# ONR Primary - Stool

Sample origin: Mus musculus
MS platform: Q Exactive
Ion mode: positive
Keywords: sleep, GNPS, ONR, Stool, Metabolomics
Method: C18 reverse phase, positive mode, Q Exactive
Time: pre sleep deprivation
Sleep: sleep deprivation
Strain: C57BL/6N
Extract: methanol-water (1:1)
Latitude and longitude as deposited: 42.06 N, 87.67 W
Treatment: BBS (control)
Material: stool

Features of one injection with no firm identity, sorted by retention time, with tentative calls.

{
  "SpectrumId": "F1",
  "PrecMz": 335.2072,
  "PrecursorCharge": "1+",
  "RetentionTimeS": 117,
  "data": [[335.2061, 1.000, "precursor"], [84.0809, 0.248, "C5H10N+"], [291.2189, 0.111], [72.0810, 0.102, "C4H10N+"], [70.0655, 0.080, "C4H8N+"], [290.1845, 0.077], [129.1028, 0.076, "C6H13N2O+"], [86.0964, 0.067, "C5H12N+"], [186.0160, 0.062]]
}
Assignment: C17H27N4O3+; most likely C17H26N4O3 as [M+H]+. No structure assigned. A better scan would help confirm this.

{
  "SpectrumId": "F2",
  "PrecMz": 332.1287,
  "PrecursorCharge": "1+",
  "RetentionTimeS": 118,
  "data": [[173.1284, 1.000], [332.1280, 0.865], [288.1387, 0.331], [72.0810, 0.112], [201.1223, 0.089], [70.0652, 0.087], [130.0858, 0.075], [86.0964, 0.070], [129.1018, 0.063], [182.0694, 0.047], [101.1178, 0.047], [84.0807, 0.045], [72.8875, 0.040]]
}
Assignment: Ion formula probably C16H23NNaO3S+. This ion alone may not settle the call.

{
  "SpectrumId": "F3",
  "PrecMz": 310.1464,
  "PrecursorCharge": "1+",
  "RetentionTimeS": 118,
  "data": [[310.1460, 1.000, "precursor"], [146.0267, 0.723, "C5H8NO2S+ loss of C11H16O"], [100.0214, 0.150, "C4H6NS+"], [105.0003, 0.051, "C3H5O2S+"], [264.1696, 0.014], [264.1408, 0.013], [147.0297, 0.013], [197.0888, 0.012], [86.9899, 0.012], [58.9953, 0.012]]
}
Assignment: Ion formula probably C16H24NO3S+. A better scan would help confirm this.
